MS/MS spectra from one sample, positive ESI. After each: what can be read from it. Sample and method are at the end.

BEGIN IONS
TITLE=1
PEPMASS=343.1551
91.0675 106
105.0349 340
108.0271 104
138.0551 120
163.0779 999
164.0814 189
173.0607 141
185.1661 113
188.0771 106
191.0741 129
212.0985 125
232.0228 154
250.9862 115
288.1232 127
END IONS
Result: [M+H]+ of C20H22O5; a weak lead is Di(propylene glycol) dibenzoate, CC(COCC(C)OC(=O)c1ccccc1)OC(=O)c1ccccc1 or something close to it. Estimated probability 0.57. Observed at 0.8 min.
Ranked candidates for C20H22O5 [M+H]+: Di(propylene glycol) dibenzoate, CC(COCC(C)OC(=O)c1ccccc1)OC(=O)c1ccccc1 (43%); 2-(2-benzoyloxypropoxy)propyl benzoate, CC(COC(=O)c1ccccc1)OCC(C)OC(=O)c1ccccc1 (6%); 3-(3-benzoyloxypropoxy)propyl benzoate, O=C(OCCCOCCCOC(=O)c1ccccc1)c1ccccc1 (6%); something else (45%)
Peak assignments: 173.0607 C11H9O2+; 163.0779 C10H11O2+; 105.0349 C7H5O+

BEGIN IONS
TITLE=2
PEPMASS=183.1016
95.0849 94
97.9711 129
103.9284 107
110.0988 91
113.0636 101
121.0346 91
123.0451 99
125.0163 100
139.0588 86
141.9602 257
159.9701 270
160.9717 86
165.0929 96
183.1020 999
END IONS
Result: Ion formula probably C10H15O3+. This scan alone may not settle the call. Observed at 0.8 min.

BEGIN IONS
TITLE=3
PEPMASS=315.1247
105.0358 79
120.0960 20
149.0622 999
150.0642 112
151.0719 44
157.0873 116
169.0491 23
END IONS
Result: Likely Diethylene glycol dibenzoate, O=C(OCCOCCOC(=O)c1ccccc1)c1ccccc1 or a close isomer (C18H18O5, [M+H]+). Estimated probability 0.86. Observed at 0.8 min.
Ranked candidates for C18H18O5 [M+H]+: Diethylene glycol dibenzoate, O=C(OCCOCCOC(=O)c1ccccc1)c1ccccc1 (41%); something else (59%)
Peak assignments: 157.0873 C8H13O3+; 149.0622 C9H9O2+; 105.0358 C7H5O+

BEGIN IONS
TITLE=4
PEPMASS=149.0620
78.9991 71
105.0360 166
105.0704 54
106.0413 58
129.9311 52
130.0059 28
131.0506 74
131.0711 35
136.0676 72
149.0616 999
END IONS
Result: Ion formula probably C9H9O2+. Estimated probability 0.58. Observed at 0.8 min.
Peak assignments: 149.0616 C9H9O2+ precursor; 131.0506 C9H7O+ loss of H2O; 105.0704 C8H9+ loss of CO2; 105.0360 C7H5O+ loss of C2H4O

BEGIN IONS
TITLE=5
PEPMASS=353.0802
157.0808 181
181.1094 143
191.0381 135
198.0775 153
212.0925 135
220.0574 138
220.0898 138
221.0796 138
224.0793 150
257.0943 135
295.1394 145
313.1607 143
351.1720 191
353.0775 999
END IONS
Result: Ion formula probably C18H18KO5+. This ion alone may not settle the call. Some main peaks are unassigned, so the spectrum may be mixed. Observed at 0.8 min.

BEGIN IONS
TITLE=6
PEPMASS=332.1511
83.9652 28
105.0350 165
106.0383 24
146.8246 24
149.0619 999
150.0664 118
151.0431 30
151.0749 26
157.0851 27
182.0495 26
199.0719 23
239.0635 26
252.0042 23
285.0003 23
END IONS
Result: Ion formula C18H22NO5+; adduct and structure open. This scan alone may not settle the call. Estimated probability 0.94. Observed at 0.8 min.
Peak assignments: 149.0619 C9H9O2+; 105.0350 C7H5O+

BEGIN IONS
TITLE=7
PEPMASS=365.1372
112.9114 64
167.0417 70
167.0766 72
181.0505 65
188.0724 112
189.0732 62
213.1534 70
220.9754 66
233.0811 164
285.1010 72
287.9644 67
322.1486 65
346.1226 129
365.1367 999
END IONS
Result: Ion formula C20H22NaO5+; adduct and structure open. This ion alone may not settle the call. Observed at 0.8 min.

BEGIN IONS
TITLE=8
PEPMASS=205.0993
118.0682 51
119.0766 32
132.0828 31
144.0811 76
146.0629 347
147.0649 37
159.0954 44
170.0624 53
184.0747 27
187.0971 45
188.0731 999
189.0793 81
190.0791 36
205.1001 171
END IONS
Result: [M+H]+ of C11H12N2O2, probably Tryptophan, NC(Cc1c[nH]c2ccccc12)C(=O)O. Class: Indoles and derivatives. Estimated probability 0.82. Observed at 0.9 min.
Ranked candidates for C11H12N2O2 [M+H]+: Tryptophan, NC(Cc1c[nH]c2ccccc12)C(=O)O (82%); something else (18%)
Peak assignments: 205.1001 C11H13N2O2+ precursor; 188.0731 C11H10NO2+ loss of NH3; 170.0624 C11H8NO+ loss of H2O + NH3; 146.0629 C9H8NO+ loss of C2H5NO; 144.0811 C10H10N+ loss of CH3NO2

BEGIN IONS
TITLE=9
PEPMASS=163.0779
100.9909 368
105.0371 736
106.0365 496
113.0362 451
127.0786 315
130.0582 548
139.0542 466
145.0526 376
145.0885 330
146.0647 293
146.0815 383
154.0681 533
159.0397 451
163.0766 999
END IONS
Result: Ion formula probably C10H11O2+. This scan alone may not settle the call. Some main peaks are unassigned, so the spectrum may be mixed. Observed at 0.9 min.

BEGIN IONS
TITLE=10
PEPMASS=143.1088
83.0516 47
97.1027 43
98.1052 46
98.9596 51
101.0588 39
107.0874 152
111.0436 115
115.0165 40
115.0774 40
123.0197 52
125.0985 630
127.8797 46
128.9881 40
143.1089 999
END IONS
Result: Ion formula probably C8H15O2+. Estimated probability 0.85. Observed at 0.9 min.
Ranked candidates for C8H14O2 [M+H]+: CCCC1CCCC(=O)O1 (9%); gamma-Octanolactone, CCCCC1CCC(=O)O1 (6%); 6,7-dimethyloxepan-2-one, CC1CCCC(=O)OC1C (4%); something else (81%)
Peak assignments: 143.1089 C8H15O2+ precursor; 125.0985 C8H13O+ loss of H2O; 115.0774 C6H11O2+ loss of C2H4; 107.0874 C8H11+ loss of 2 H2O; 97.1027 C7H13+ loss of CH2O2; 83.0516 C5H7O+ loss of C3H8O

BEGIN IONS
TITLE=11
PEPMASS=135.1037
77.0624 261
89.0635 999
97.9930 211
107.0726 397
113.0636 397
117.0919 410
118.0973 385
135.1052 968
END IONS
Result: Precursor loses C2H4 to 107.0726. Observed at 0.9 min.

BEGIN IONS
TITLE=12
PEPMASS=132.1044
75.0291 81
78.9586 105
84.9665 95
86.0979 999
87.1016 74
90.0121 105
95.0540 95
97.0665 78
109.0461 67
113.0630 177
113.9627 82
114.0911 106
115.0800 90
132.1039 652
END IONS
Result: Precursor loses CH2O2 to 86.0979. Low-mass fragments fit 86.0979 C5H12N+. Possible markers: 86.0979 (leucine or isoleucine immonium). Observed at 1.0 min.

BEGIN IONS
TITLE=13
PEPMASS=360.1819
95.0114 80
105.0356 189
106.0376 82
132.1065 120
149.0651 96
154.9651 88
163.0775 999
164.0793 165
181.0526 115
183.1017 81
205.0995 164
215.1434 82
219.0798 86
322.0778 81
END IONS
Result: Ion formula C20H26NO5+; adduct and structure open. This scan alone may not settle the call. Estimated probability 0.95. Observed at 1.0 min.
Peak assignments: 215.1434 C15H19O+; 183.1017 C10H15O3+; 181.0526 C9H9O4+; 163.0775 C10H11O2+; 105.0356 C7H5O+

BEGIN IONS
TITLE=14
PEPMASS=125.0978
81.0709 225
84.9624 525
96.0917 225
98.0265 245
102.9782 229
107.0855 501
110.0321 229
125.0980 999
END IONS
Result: Ion formula C8H13O+; adduct and structure open. This scan alone may not settle the call. Observed at 1.0 min.

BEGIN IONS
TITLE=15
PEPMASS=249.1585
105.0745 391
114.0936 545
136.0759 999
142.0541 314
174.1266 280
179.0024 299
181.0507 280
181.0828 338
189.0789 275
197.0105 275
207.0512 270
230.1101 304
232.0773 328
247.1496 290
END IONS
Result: Ion formula C12H22N2NaO2+; adduct and structure open. This ion alone may not settle the call. Some main peaks are unassigned, so the spectrum may be mixed. Observed at 1.0 min.

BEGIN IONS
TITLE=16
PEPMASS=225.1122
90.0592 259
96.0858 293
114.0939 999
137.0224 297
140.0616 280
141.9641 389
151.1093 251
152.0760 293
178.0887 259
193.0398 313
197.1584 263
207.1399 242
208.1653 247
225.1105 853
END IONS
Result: Ion formula probably C10H18NaO4+. The call may need more than this one scan. Some main peaks are unassigned, so the spectrum may be mixed. Observed at 1.0 min.

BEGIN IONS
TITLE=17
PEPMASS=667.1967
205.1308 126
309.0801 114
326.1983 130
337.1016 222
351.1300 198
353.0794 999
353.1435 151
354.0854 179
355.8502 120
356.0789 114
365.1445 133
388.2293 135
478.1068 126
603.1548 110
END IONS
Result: Formula candidates: C24H35N4O18+ (score 0.11, explains 91%). Observed at 1.1 min.

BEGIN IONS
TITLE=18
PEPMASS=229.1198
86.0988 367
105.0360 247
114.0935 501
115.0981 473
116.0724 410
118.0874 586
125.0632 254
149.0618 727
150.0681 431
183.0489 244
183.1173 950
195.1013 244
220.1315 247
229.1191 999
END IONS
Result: Ion formula probably C10H17N2O4+. The call may need more than this one scan. Observed at 1.1 min.

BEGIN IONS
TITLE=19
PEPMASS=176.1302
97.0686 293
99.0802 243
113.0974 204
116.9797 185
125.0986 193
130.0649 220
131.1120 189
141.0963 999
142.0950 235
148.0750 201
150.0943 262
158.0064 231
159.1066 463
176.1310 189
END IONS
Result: Ion formula probably C8H18NO3+. Observed at 1.2 min.

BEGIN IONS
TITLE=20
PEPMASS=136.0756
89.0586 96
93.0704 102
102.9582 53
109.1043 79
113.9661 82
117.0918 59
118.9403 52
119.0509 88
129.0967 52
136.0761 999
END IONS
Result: Ion formula probably C8H10NO+. This scan alone may not settle the call. Observed at 1.2 min.

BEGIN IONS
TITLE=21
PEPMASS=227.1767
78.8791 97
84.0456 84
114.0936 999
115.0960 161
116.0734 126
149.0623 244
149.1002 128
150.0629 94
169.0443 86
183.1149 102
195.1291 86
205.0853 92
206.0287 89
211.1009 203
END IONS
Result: Ion formula probably C12H23N2O2+. The call may need more than this one scan. Estimated probability 0.65. Observed at 1.3 min.
Peak assignments: 183.1149 C9H15N2O2+ loss of C3H8; 114.0936 C6H12NO+; 84.0456 C4H6NO+

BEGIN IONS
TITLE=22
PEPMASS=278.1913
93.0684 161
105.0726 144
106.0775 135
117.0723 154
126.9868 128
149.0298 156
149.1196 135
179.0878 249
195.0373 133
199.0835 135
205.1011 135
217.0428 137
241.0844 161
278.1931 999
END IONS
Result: Ion formula probably C20H24N+. Some main peaks are unassigned, so the spectrum may be mixed. Observed at 1.3 min.

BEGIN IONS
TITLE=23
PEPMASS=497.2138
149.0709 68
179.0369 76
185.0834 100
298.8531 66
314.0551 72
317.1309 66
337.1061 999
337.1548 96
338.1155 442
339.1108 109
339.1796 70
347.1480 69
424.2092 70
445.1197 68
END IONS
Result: Formula candidates: C27H33N2O5S+ (score 0.12, explains 84%). Observed at 1.3 min.

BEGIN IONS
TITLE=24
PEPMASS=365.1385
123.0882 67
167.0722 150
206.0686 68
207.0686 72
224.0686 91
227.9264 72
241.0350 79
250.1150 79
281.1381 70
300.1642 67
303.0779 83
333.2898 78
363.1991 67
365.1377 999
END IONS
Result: Ion formula probably C20H22NaO5+. This ion alone may not settle the call. Observed at 1.3 min.

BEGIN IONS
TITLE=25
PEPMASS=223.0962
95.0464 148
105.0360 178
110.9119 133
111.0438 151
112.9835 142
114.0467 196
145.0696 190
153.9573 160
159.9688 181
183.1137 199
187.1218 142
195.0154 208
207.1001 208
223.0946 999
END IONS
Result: Ion formula C10H16NaO4+; adduct and structure open. This ion alone may not settle the call. Observed at 1.4 min.

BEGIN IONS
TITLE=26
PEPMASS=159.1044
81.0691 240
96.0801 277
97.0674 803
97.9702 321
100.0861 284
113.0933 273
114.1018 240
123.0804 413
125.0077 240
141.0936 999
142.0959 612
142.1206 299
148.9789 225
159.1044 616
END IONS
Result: Ion formula C8H15O3+; adduct and structure open. This scan alone may not settle the call. Some main peaks are unassigned, so the spectrum may be mixed. Observed at 1.4 min.

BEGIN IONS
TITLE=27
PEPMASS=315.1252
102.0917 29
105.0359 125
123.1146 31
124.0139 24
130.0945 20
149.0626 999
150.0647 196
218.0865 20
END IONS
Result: Tentatively Diethylene glycol dibenzoate, O=C(OCCOCCOC(=O)c1ccccc1)c1ccccc1 (C18H18O5, [M+H]+). This ion alone may not settle the call. Estimated probability 0.55. Observed at 1.4 min.
Peak assignments: 149.0626 C9H9O2+; 105.0359 C7H5O+

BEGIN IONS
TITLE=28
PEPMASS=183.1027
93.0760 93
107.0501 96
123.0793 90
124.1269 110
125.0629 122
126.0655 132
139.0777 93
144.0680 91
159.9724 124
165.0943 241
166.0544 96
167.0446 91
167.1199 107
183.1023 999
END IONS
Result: Ion formula C10H15O3+; adduct and structure open. May be an in-source fragment. Observed at 1.4 min.

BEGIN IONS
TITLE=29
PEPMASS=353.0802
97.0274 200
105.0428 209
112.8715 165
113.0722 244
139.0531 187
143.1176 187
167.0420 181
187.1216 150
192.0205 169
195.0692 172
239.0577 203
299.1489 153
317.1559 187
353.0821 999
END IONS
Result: Ion formula probably C18H18KO5+. This ion alone may not settle the call. Some main peaks are unassigned, so the spectrum may be mixed. Observed at 1.4 min.

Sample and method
Organism or sample type: Homo sapiens
Instrument: maXis
Preparation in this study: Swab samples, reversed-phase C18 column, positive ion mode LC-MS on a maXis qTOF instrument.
Study design: Skin and body-site metabolomes of human volunteers (surfers) sampled at several body sites. Each volunteer was swabbed at up to nine body sites, allowing comparison of metabolite profiles between body sites.
Method: C18 column, positive mode, maXis
Material: swab, nose
Title: Surferbiome Morocco
MassIVE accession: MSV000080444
